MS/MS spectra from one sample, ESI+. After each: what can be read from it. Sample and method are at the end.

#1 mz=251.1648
LARGE [above 30% of base peak]: m/z 83.049 [C5H7O+], 95.012 [C5H3O2+]
MEDIUM [5-30%]: m/z 79.052, 81.070 [C6H9+], 84.051, 85.064 [C5H9O+], 93.069 [C7H9+], 96.015, 121.102, 147.079, 151.075 [C9H11O2+]
SMALL [below 5%]: m/z 107.046, 109.065 [C7H9O+], 119.089
ID: Tentatively Myoporone, CC(C)CC(=O)CC(C)CCC(=O)c1ccoc1 or a related isomer (C15H22O3, [M+H]+). Retention time: 23.4 min.
Candidates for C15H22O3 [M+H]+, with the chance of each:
- 0.30 Myoporone, CC(C)CC(=O)CC(C)CCC(=O)c1ccoc1
- 0.07 1-(furan-3-yl)-5-hydroxy-4,8-dimethylnon-7-en-1-one, CC(C)=CCC(O)C(C)CCC(=O)c1ccoc1
- 0.05 CC(C)CC(=O)C1C(C)CCC1(O)c1ccoc1
- 0.05 CC(C)CC1(O)CC(C)CC1C(=O)c1ccoc1
- 0.53 something else

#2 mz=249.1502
LARGE [above 30% of base peak]: m/z 83.049 [C5H7O+], 95.013 [C5H3O2+]
MEDIUM [5-30%]: m/z 91.054 [C7H7+], 119.084 [C9H11+], 121.102, 129.068, 147.079
SMALL [below 5%]: m/z 81.068 [C6H9+], 84.053, 85.065, 93.071, 96.017, 148.084, 151.074
ID: C15H21O3+; most likely C15H20O3 as [M+H]+. No structure assigned. Retention time: 17.8 min.
Candidates, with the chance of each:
- 0.32 1-(furan-3-yl)-4,8-dimethylnon-7-ene-1,6-dione, CC(C)=CC(=O)CC(C)CCC(=O)c1ccoc1 as [M+H]+
- 0.17 Athanagrandione, CC(C)CC(=O)CC(C)(O)CCC(=O)c1ccoc1 as [M+H-H2O]+
- 0.51 something else

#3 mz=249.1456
LARGE [above 30% of base peak]: m/z 83.047 [C5H7O+], 95.013 [C5H3O2+]
MEDIUM [5-30%]: m/z 85.066 [C5H9O+], 119.086 [C9H11+], 121.102, 147.081
SMALL [below 5%]: m/z 57.075, 91.053, 96.016, 105.066, 122.103, 125.057, 129.073, 148.080
ID: C15H21O3+; most likely C15H20O3 as [M+H]+. No structure assigned. Retention time: 29.8 min.
Candidates, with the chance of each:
- 0.32 1-(furan-3-yl)-4,8-dimethylnon-7-ene-1,6-dione, CC(C)=CC(=O)CC(C)CCC(=O)c1ccoc1 as [M+H]+
- 0.17 Athanagrandione, CC(C)CC(=O)CC(C)(O)CCC(=O)c1ccoc1 as [M+H-H2O]+
- 0.51 something else

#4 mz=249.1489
LARGE [above 30% of base peak]: m/z 83.049 [C5H7O+], 95.012 [C5H3O2+]
MEDIUM [5-30%]: m/z 79.059, 119.082, 129.070, 147.079
SMALL [below 5%]: m/z 81.070 [C6H9+], 85.064, 91.056, 96.015, 121.099, 125.057, 148.097, 151.073
ID: C15H21O3+; most likely C15H20O3 as [M+H]+. No structure assigned. Retention time: 27.9 min.
Candidates, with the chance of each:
- 0.32 1-(furan-3-yl)-4,8-dimethylnon-7-ene-1,6-dione, CC(C)=CC(=O)CC(C)CCC(=O)c1ccoc1 as [M+H]+
- 0.17 Athanagrandione, CC(C)CC(=O)CC(C)(O)CCC(=O)c1ccoc1 as [M+H-H2O]+
- 0.51 something else

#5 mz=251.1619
LARGE [above 30% of base peak]: m/z 85.063 [C5H9O+], 95.012 [C5H3O2+], 147.081
MEDIUM [5-30%]: m/z 57.076, 79.054 [C6H7+], 81.069 [C6H9+], 83.049 [C5H7O+], 93.083, 94.070, 96.018, 119.086 [C9H11+], 129.067, 130.072, 148.083
ID: C15H23O3+; most likely C15H22O3 as [M+H]+. No structure assigned. A better scan would help confirm this. Retention time: 25.7 min.
Candidates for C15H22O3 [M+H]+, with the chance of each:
- 0.39 Myoporone, CC(C)CC(=O)CC(C)CCC(=O)c1ccoc1
- 0.05 1-(furan-3-yl)-5-hydroxy-4,8-dimethylnon-7-en-1-one, CC(C)=CCC(O)C(C)CCC(=O)c1ccoc1
- 0.04 CC(C)CC(=O)C1C(C)CCC1(O)c1ccoc1
- 0.04 CC(C)CC1(O)CC(C)CC1C(=O)c1ccoc1
- 0.48 something else

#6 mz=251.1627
LARGE [above 30% of base peak]: m/z 83.049 [C5H7O+], 95.012 [C5H3O2+]
MEDIUM [5-30%]: m/z 85.063 [C5H9O+], 96.016, 105.070 [C8H9+], 119.085 [C9H11+], 121.103, 147.079
SMALL [below 5%]: m/z 81.033 [C5H5O+], 81.068, 91.054 [C7H7+], 129.068, 148.082, 151.075
ID: C15H23O3+; most likely C15H22O3 as [M+H]+. No structure assigned. A better scan would help confirm this. Retention time: 19.7 min.
Candidates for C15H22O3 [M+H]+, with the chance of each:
- 0.44 Myoporone, CC(C)CC(=O)CC(C)CCC(=O)c1ccoc1
- 0.06 1-(furan-3-yl)-5-hydroxy-4,8-dimethylnon-7-en-1-one, CC(C)=CCC(O)C(C)CCC(=O)c1ccoc1
- 0.05 CC(C)CC(=O)C1C(C)CCC1(O)c1ccoc1
- 0.04 CC(C)CC1(O)CC(C)CC1C(=O)c1ccoc1
- 0.41 something else

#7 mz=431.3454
LARGE [above 30% of base peak]: m/z 167.069 [C9H11O3+], 431.349 [precursor]
MEDIUM [5-30%]: m/z 81.074, 97.099, 151.075 [C9H11O2+], 165.052, 165.087, 168.076, 181.089, 189.092 [C12H13O2+], 193.085 [C11H13O3+], 207.103 [C12H15O3+], 207.140 [C13H19O2+], 235.142
ID: C28H47O3+; most likely C28H46O3 as [M+H]+. No structure assigned. Retention time: 26.0 min.
Candidates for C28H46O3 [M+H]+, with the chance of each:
- 0.25 CC(=CCC1=C(O)C(C)=C(C)C(=O)C1=O)CCCC(C)CCCC(C)CCCC(C)C
- 0.19 CC1=C(C)C2=C(CCC(C)(CCCC(C)CCCC(C)CCCC(C)C)O2)C(=O)C1=O
- 0.03 2-hexadecyl-2,7,8-trimethyl-3,4-dihydrochromene-5,6-dione, CCCCCCCCCCCCCCCCC1(C)CCC2=C(O1)C(C)=C(C)C(=O)C2=O
- 0.53 something else

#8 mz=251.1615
LARGE [above 30% of base peak]: m/z 83.048 [C5H7O+], 95.013 [C5H3O2+]
MEDIUM [5-30%]: m/z 79.053 [C6H7+], 85.064 [C5H9O+], 93.067, 96.017, 119.086 [C9H11+], 121.099, 129.074, 147.080, 148.082
SMALL [below 5%]: m/z 81.074, 84.053, 130.075
ID: Tentatively Myoporone, CC(C)CC(=O)CC(C)CCC(=O)c1ccoc1 or a related isomer (C15H22O3, [M+H]+). Retention time: 20.4 min.
Candidates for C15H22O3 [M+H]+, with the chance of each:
- 0.30 Myoporone, CC(C)CC(=O)CC(C)CCC(=O)c1ccoc1
- 0.07 1-(furan-3-yl)-5-hydroxy-4,8-dimethylnon-7-en-1-one, CC(C)=CCC(O)C(C)CCC(=O)c1ccoc1
- 0.05 CC(C)CC(=O)C1C(C)CCC1(O)c1ccoc1
- 0.05 CC(C)CC1(O)CC(C)CC1C(=O)c1ccoc1
- 0.53 something else

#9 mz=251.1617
LARGE [above 30% of base peak]: m/z 83.048 [C5H7O+], 95.012 [C5H3O2+], 147.078
MEDIUM [5-30%]: m/z 79.054 [C6H7+], 84.051, 85.065 [C5H9O+], 86.068, 93.070 [C7H9+], 96.015, 119.086 [C9H11+], 121.105, 129.074, 148.088, 149.093
ID: Tentatively Myoporone, CC(C)CC(=O)CC(C)CCC(=O)c1ccoc1 or a related isomer (C15H22O3, [M+H]+). Retention time: 23.0 min.
Candidates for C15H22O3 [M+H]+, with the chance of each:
- 0.30 Myoporone, CC(C)CC(=O)CC(C)CCC(=O)c1ccoc1
- 0.07 1-(furan-3-yl)-5-hydroxy-4,8-dimethylnon-7-en-1-one, CC(C)=CCC(O)C(C)CCC(=O)c1ccoc1
- 0.05 CC(C)CC(=O)C1C(C)CCC1(O)c1ccoc1
- 0.05 CC(C)CC1(O)CC(C)CC1C(=O)c1ccoc1
- 0.53 something else

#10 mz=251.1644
LARGE [above 30% of base peak]: m/z 83.050 [C5H7O+], 95.013 [C5H3O2+]
MEDIUM [5-30%]: m/z 79.055 [C6H7+], 85.064 [C5H9O+], 96.015, 119.087 [C9H11+], 147.081, 148.083
SMALL [below 5%]: m/z 81.071 [C6H9+], 84.053, 93.070 [C7H9+], 121.102, 129.071, 151.078
ID: Tentatively Myoporone, CC(C)CC(=O)CC(C)CCC(=O)c1ccoc1 or a related isomer (C15H22O3, [M+H]+). Retention time: 18.5 min.
Candidates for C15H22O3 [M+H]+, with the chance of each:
- 0.30 Myoporone, CC(C)CC(=O)CC(C)CCC(=O)c1ccoc1
- 0.07 1-(furan-3-yl)-5-hydroxy-4,8-dimethylnon-7-en-1-one, CC(C)=CCC(O)C(C)CCC(=O)c1ccoc1
- 0.05 CC(C)CC(=O)C1C(C)CCC1(O)c1ccoc1
- 0.05 CC(C)CC1(O)CC(C)CC1C(=O)c1ccoc1
- 0.53 something else

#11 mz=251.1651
LARGE [above 30% of base peak]: m/z 95.012 [C5H3O2+]
MEDIUM [5-30%]: m/z 81.069 [C6H9+], 83.048 [C5H7O+], 84.049, 85.063, 96.016, 105.067, 107.049 [C7H7O+], 119.088, 121.099, 129.072, 147.079
SMALL [below 5%]: m/z 79.054, 93.070
ID: Tentatively Myoporone, CC(C)CC(=O)CC(C)CCC(=O)c1ccoc1 or a related isomer (C15H22O3, [M+H]+). Retention time: 21.4 min.
Candidates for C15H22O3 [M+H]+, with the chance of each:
- 0.30 Myoporone, CC(C)CC(=O)CC(C)CCC(=O)c1ccoc1
- 0.07 1-(furan-3-yl)-5-hydroxy-4,8-dimethylnon-7-en-1-one, CC(C)=CCC(O)C(C)CCC(=O)c1ccoc1
- 0.05 CC(C)CC(=O)C1C(C)CCC1(O)c1ccoc1
- 0.05 CC(C)CC1(O)CC(C)CC1C(=O)c1ccoc1
- 0.53 something else

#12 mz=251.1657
LARGE [above 30% of base peak]: m/z 83.050 [C5H7O+], 95.012 [C5H3O2+]
MEDIUM [5-30%]: m/z 85.064 [C5H9O+], 96.016, 119.085 [C9H11+], 121.100, 147.078, 148.083
SMALL [below 5%]: m/z 79.057, 81.071, 91.050, 93.072, 125.062, 129.070
ID: Tentatively Myoporone, CC(C)CC(=O)CC(C)CCC(=O)c1ccoc1 or a related isomer (C15H22O3, [M+H]+). Retention time: 17.2 min.
Candidates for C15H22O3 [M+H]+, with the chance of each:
- 0.30 Myoporone, CC(C)CC(=O)CC(C)CCC(=O)c1ccoc1
- 0.07 1-(furan-3-yl)-5-hydroxy-4,8-dimethylnon-7-en-1-one, CC(C)=CCC(O)C(C)CCC(=O)c1ccoc1
- 0.05 CC(C)CC(=O)C1C(C)CCC1(O)c1ccoc1
- 0.05 CC(C)CC1(O)CC(C)CC1C(=O)c1ccoc1
- 0.53 something else

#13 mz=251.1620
LARGE [above 30% of base peak]: m/z 95.012 [C5H3O2+]
MEDIUM [5-30%]: m/z 79.053 [C6H7+], 81.067, 83.049 [C5H7O+], 85.065 [C5H9O+], 93.068 [C7H9+], 96.016, 119.083, 121.101, 129.069, 147.080
SMALL [below 5%]: m/z 67.018, 91.052, 148.088
ID: Tentatively Myoporone, CC(C)CC(=O)CC(C)CCC(=O)c1ccoc1 or a related isomer (C15H22O3, [M+H]+). Retention time: 18.0 min.
Candidates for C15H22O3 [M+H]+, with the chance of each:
- 0.30 Myoporone, CC(C)CC(=O)CC(C)CCC(=O)c1ccoc1
- 0.07 1-(furan-3-yl)-5-hydroxy-4,8-dimethylnon-7-en-1-one, CC(C)=CCC(O)C(C)CCC(=O)c1ccoc1
- 0.05 CC(C)CC(=O)C1C(C)CCC1(O)c1ccoc1
- 0.05 CC(C)CC1(O)CC(C)CC1C(=O)c1ccoc1
- 0.53 something else

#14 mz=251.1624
LARGE [above 30% of base peak]: m/z 83.049 [C5H7O+], 95.012 [C5H3O2+]
MEDIUM [5-30%]: m/z 57.068 [C4H9+], 85.066 [C5H9O+], 91.055 [C7H7+], 96.015, 119.086 [C9H11+], 121.099, 129.072, 147.079
SMALL [below 5%]: m/z 69.033 [C4H5O+], 79.052, 97.066 [C6H9O+], 171.116 [C13H15+ loss of C2H8O3]
ID: Tentatively Myoporone, CC(C)CC(=O)CC(C)CCC(=O)c1ccoc1 or a related isomer (C15H22O3, [M+H]+). Retention time: 22.5 min.
Candidates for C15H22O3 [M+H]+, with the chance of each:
- 0.30 Myoporone, CC(C)CC(=O)CC(C)CCC(=O)c1ccoc1
- 0.07 1-(furan-3-yl)-5-hydroxy-4,8-dimethylnon-7-en-1-one, CC(C)=CCC(O)C(C)CCC(=O)c1ccoc1
- 0.05 CC(C)CC(=O)C1C(C)CCC1(O)c1ccoc1
- 0.05 CC(C)CC1(O)CC(C)CC1C(=O)c1ccoc1
- 0.53 something else

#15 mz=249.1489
LARGE [above 30% of base peak]: m/z 83.047 [C5H7O+], 95.013 [C5H3O2+]
MEDIUM [5-30%]: m/z 81.069 [C6H9+], 85.062, 119.086 [C9H11+], 121.101, 147.080, 151.073
SMALL [below 5%]: m/z 69.031, 79.052, 91.055, 93.067, 107.045, 129.066
ID: C15H21O3+; most likely C15H20O3 as [M+H]+. No structure assigned. Retention time: 24.9 min.
Candidates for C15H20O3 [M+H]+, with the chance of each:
- 0.23 Dehydrongaione, CC(C)=CC(=O)CC1(C)CCC(c2ccoc2)O1
- 0.08 1-(furan-3-yl)-4,8-dimethylnon-7-ene-1,6-dione, CC(C)=CC(=O)CC(C)CCC(=O)c1ccoc1
- 0.07 CC(C)=CC(=O)C1C(C)CCC1(O)c1ccoc1
- 0.62 something else

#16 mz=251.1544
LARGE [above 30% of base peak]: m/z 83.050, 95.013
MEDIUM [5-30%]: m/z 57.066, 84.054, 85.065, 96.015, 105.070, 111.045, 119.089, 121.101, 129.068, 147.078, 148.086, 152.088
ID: Best ion formula, uncertain: C15H21O3+. The selected precursor is its M+2 isotope peak. Retention time: 27.8 min.

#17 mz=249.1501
LARGE [above 30% of base peak]: m/z 83.049 [C5H7O+], 95.013 [C5H3O2+]
MEDIUM [5-30%]: m/z 81.070 [C6H9+], 119.084 [C9H11+], 121.101, 147.080
SMALL [below 5%]: m/z 79.054, 85.063, 91.055, 93.071, 96.016, 97.064, 129.070, 148.085
ID: C15H21O3+; most likely C15H20O3 as [M+H]+. No structure assigned. Retention time: 16.5 min.
Candidates, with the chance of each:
- 0.32 1-(furan-3-yl)-4,8-dimethylnon-7-ene-1,6-dione, CC(C)=CC(=O)CC(C)CCC(=O)c1ccoc1 as [M+H]+
- 0.17 Athanagrandione, CC(C)CC(=O)CC(C)(O)CCC(=O)c1ccoc1 as [M+H-H2O]+
- 0.51 something else

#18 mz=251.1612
LARGE [above 30% of base peak]: m/z 83.048 [C5H7O+], 95.013 [C5H3O2+]
MEDIUM [5-30%]: m/z 85.064 [C5H9O+], 96.016, 119.086 [C9H11+], 121.101, 129.070, 147.079
SMALL [below 5%]: m/z 79.057, 81.070 [C6H9+], 84.051, 91.055, 105.069, 148.085
ID: C15H23O3+; most likely C15H22O3 as [M+H]+. No structure assigned. A better scan would help confirm this. Retention time: 17.0 min.
Candidates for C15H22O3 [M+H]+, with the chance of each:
- 0.44 Myoporone, CC(C)CC(=O)CC(C)CCC(=O)c1ccoc1
- 0.06 1-(furan-3-yl)-5-hydroxy-4,8-dimethylnon-7-en-1-one, CC(C)=CCC(O)C(C)CCC(=O)c1ccoc1
- 0.05 CC(C)CC(=O)C1C(C)CCC1(O)c1ccoc1
- 0.04 CC(C)CC1(O)CC(C)CC1C(=O)c1ccoc1
- 0.41 something else

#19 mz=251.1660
LARGE [above 30% of base peak]: m/z 83.049 [C5H7O+], 95.012 [C5H3O2+]
MEDIUM [5-30%]: m/z 79.055 [C6H7+], 81.074, 84.051, 85.063 [C5H9O+], 93.070 [C7H9+], 95.097, 96.016, 105.068 [C8H9+], 121.101, 125.063, 147.082, 148.081
ID: Tentatively Myoporone, CC(C)CC(=O)CC(C)CCC(=O)c1ccoc1 or a related isomer (C15H22O3, [M+H]+). Retention time: 28.4 min.
Candidates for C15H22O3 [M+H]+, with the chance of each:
- 0.30 Myoporone, CC(C)CC(=O)CC(C)CCC(=O)c1ccoc1
- 0.07 1-(furan-3-yl)-5-hydroxy-4,8-dimethylnon-7-en-1-one, CC(C)=CCC(O)C(C)CCC(=O)c1ccoc1
- 0.05 CC(C)CC(=O)C1C(C)CCC1(O)c1ccoc1
- 0.05 CC(C)CC1(O)CC(C)CC1C(=O)c1ccoc1
- 0.53 something else

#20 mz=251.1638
LARGE [above 30% of base peak]: m/z 83.048 [C5H7O+], 95.012 [C5H3O2+]
MEDIUM [5-30%]: m/z 85.065 [C5H9O+], 91.052 [C7H7+], 96.015, 119.084 [C9H11+], 121.100, 147.078
SMALL [below 5%]: m/z 79.054 [C6H7+], 81.070 [C6H9+], 93.074, 137.137, 152.911, 165.098
ID: Tentatively Myoporone, CC(C)CC(=O)CC(C)CCC(=O)c1ccoc1 or a related isomer (C15H22O3, [M+H]+). Retention time: 27.8 min.
Candidates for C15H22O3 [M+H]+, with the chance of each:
- 0.30 Myoporone, CC(C)CC(=O)CC(C)CCC(=O)c1ccoc1
- 0.07 1-(furan-3-yl)-5-hydroxy-4,8-dimethylnon-7-en-1-one, CC(C)=CCC(O)C(C)CCC(=O)c1ccoc1
- 0.05 CC(C)CC(=O)C1C(C)CCC1(O)c1ccoc1
- 0.05 CC(C)CC1(O)CC(C)CC1C(=O)c1ccoc1
- 0.53 something else

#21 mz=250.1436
LARGE [above 30% of base peak]: m/z 83.049 [C5H7O+], 95.013 [C5H3O2+]
MEDIUM [5-30%]: m/z 119.085 [C9H11+], 121.101, 147.080
SMALL [below 5%]: m/z 79.053, 81.070 [C6H9+], 85.064, 91.055, 93.071, 96.017, 97.064, 129.070, 148.082
ID: Best ion formula, uncertain: C14H20NO3+. Retention time: 15.1 min.

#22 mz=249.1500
LARGE [above 30% of base peak]: m/z 83.049 [C5H7O+], 95.012 [C5H3O2+]
MEDIUM [5-30%]: m/z 79.054 [C6H7+], 93.069 [C7H9+], 119.085 [C9H11+], 121.103, 129.067, 147.080
SMALL [below 5%]: m/z 81.070 [C6H9+], 85.065, 91.052 [C7H7+], 96.016, 125.064, 151.074
ID: C15H21O3+; most likely C15H20O3 as [M+H]+. No structure assigned. Retention time: 20.6 min.
Candidates, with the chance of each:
- 0.32 1-(furan-3-yl)-4,8-dimethylnon-7-ene-1,6-dione, CC(C)=CC(=O)CC(C)CCC(=O)c1ccoc1 as [M+H]+
- 0.17 Athanagrandione, CC(C)CC(=O)CC(C)(O)CCC(=O)c1ccoc1 as [M+H-H2O]+
- 0.51 something else

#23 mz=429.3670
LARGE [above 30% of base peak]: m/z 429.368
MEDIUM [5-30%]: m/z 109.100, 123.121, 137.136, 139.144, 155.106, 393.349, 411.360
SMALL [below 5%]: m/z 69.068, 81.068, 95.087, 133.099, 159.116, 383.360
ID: Best ion formula, uncertain: C29H49O2+. A better scan would help confirm this. Retention time: 24.4 min.

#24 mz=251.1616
LARGE [above 30% of base peak]: m/z 83.049 [C5H7O+], 95.013 [C5H3O2+]
MEDIUM [5-30%]: m/z 81.067, 85.064 [C5H9O+], 91.053 [C7H7+], 96.017, 97.062, 105.068, 106.071, 108.088, 121.101, 129.086, 147.079, 148.087
ID: C15H23O3+; most likely C15H22O3 as [M+H]+. No structure assigned. A better scan would help confirm this. Retention time: 24.0 min.
Candidates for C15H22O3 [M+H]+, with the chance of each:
- 0.44 Myoporone, CC(C)CC(=O)CC(C)CCC(=O)c1ccoc1
- 0.06 1-(furan-3-yl)-5-hydroxy-4,8-dimethylnon-7-en-1-one, CC(C)=CCC(O)C(C)CCC(=O)c1ccoc1
- 0.05 CC(C)CC(=O)C1C(C)CCC1(O)c1ccoc1
- 0.04 CC(C)CC1(O)CC(C)CC1C(=O)c1ccoc1
- 0.41 something else

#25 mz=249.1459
LARGE [above 30% of base peak]: m/z 83.049 [C5H7O+], 95.013 [C5H3O2+]
MEDIUM [5-30%]: m/z 85.064 [C5H9O+], 91.052, 93.069 [C7H9+], 96.017, 121.100, 129.069, 147.081
SMALL [below 5%]: m/z 79.053 [C6H7+], 81.071, 119.085 [C9H11+], 148.080, 151.075
ID: C15H21O3+; most likely C15H20O3 as [M+H]+. No structure assigned. Retention time: 22.9 min.
Candidates, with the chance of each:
- 0.32 1-(furan-3-yl)-4,8-dimethylnon-7-ene-1,6-dione, CC(C)=CC(=O)CC(C)CCC(=O)c1ccoc1 as [M+H]+
- 0.17 Athanagrandione, CC(C)CC(=O)CC(C)(O)CCC(=O)c1ccoc1 as [M+H-H2O]+
- 0.51 something else

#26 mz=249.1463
LARGE [above 30% of base peak]: m/z 83.048 [C5H7O+], 95.012 [C5H3O2+]
MEDIUM [5-30%]: m/z 96.014, 119.085 [C9H11+], 121.098, 147.081
SMALL [below 5%]: m/z 79.056 [C6H7+], 81.068, 85.066 [C5H9O+], 91.052, 93.070, 105.071 [C8H9+], 129.069, 151.073
ID: C15H21O3+; most likely C15H20O3 as [M+H]+. No structure assigned. Retention time: 24.5 min.
Candidates, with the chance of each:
- 0.32 1-(furan-3-yl)-4,8-dimethylnon-7-ene-1,6-dione, CC(C)=CC(=O)CC(C)CCC(=O)c1ccoc1 as [M+H]+
- 0.17 Athanagrandione, CC(C)CC(=O)CC(C)(O)CCC(=O)c1ccoc1 as [M+H-H2O]+
- 0.51 something else

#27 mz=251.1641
LARGE [above 30% of base peak]: m/z 83.049 [C5H7O+], 95.012 [C5H3O2+]
MEDIUM [5-30%]: m/z 81.067, 85.064 [C5H9O+], 96.018, 121.100, 147.089
SMALL [below 5%]: m/z 79.053 [C6H7+], 105.072, 107.046, 119.085, 125.056, 149.100, 175.073
ID: Tentatively Myoporone, CC(C)CC(=O)CC(C)CCC(=O)c1ccoc1 or a related isomer (C15H22O3, [M+H]+). Retention time: 29.5 min.
Candidates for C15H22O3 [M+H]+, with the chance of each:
- 0.29 Myoporone, CC(C)CC(=O)CC(C)CCC(=O)c1ccoc1
- 0.07 1-(furan-3-yl)-5-hydroxy-4,8-dimethylnon-7-en-1-one, CC(C)=CCC(O)C(C)CCC(=O)c1ccoc1
- 0.05 CC(C)CC(=O)C1C(C)CCC1(O)c1ccoc1
- 0.05 CC(C)CC1(O)CC(C)CC1C(=O)c1ccoc1
- 0.54 something else

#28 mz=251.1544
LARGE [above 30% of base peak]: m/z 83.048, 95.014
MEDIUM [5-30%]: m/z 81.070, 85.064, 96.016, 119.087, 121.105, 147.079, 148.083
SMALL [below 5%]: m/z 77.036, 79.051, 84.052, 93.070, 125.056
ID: Best ion formula, uncertain: C15H21O3+. The selected precursor is its M+2 isotope peak. Retention time: 19.1 min.

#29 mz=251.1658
LARGE [above 30% of base peak]: m/z 83.049 [C5H7O+], 95.012 [C5H3O2+]
MEDIUM [5-30%]: m/z 81.071 [C6H9+], 85.064 [C5H9O+], 96.017, 119.085 [C9H11+], 121.102, 129.068, 147.083, 148.086
SMALL [below 5%]: m/z 84.050, 91.059, 145.098, 151.078
ID: Tentatively Myoporone, CC(C)CC(=O)CC(C)CCC(=O)c1ccoc1 or a related isomer (C15H22O3, [M+H]+). Retention time: 19.8 min.
Candidates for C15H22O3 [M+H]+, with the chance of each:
- 0.30 Myoporone, CC(C)CC(=O)CC(C)CCC(=O)c1ccoc1
- 0.07 1-(furan-3-yl)-5-hydroxy-4,8-dimethylnon-7-en-1-one, CC(C)=CCC(O)C(C)CCC(=O)c1ccoc1
- 0.05 CC(C)CC(=O)C1C(C)CCC1(O)c1ccoc1
- 0.05 CC(C)CC1(O)CC(C)CC1C(=O)c1ccoc1
- 0.53 something else

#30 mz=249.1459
LARGE [above 30% of base peak]: m/z 83.048 [C5H7O+], 95.012 [C5H3O2+]
MEDIUM [5-30%]: m/z 85.064 [C5H9O+], 91.053 [C7H7+], 119.084 [C9H11+], 121.101, 129.070, 147.078, 148.082
SMALL [below 5%]: m/z 79.053 [C6H7+], 81.067, 93.067, 96.013, 125.058
ID: C15H21O3+; most likely C15H20O3 as [M+H]+. No structure assigned. Retention time: 27.6 min.
Candidates, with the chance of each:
- 0.32 1-(furan-3-yl)-4,8-dimethylnon-7-ene-1,6-dione, CC(C)=CC(=O)CC(C)CCC(=O)c1ccoc1 as [M+H]+
- 0.17 Athanagrandione, CC(C)CC(=O)CC(C)(O)CCC(=O)c1ccoc1 as [M+H-H2O]+
- 0.51 something else

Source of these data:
Organism: Eremophila buirchellii
Mass spectrometer: micrOTOF-Q II
Material: leaf extract
Setting: eremean
Phylogenetic clade: h10
Dataset: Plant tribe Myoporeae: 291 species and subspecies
